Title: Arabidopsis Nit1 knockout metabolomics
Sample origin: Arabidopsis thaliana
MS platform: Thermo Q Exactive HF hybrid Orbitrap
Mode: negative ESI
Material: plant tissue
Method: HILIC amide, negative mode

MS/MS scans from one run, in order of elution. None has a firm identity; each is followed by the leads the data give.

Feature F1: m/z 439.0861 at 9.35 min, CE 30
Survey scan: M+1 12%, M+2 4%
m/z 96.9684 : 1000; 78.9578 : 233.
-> Ion formula probably C12H24O15P-. Estimated probability 0.67.
Peaks:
78.9578 = O3P-
96.9684 = H2O4P-

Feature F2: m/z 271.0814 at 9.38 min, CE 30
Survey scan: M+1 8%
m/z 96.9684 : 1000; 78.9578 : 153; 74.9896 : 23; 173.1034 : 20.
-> Candidate ion formulas, none certain: C6H16N4O6P- (82% of fragment height). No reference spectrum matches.

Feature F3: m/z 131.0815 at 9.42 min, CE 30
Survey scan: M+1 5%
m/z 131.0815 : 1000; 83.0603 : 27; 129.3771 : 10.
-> The ion is C5H11N2O2-. Likely class: Carboxylic acids and derivatives. A better scan would help confirm this. Estimated probability 0.95.
Peaks:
83.0603 = C4H7N2- (CH4O2 lost)
131.0815 = precursor
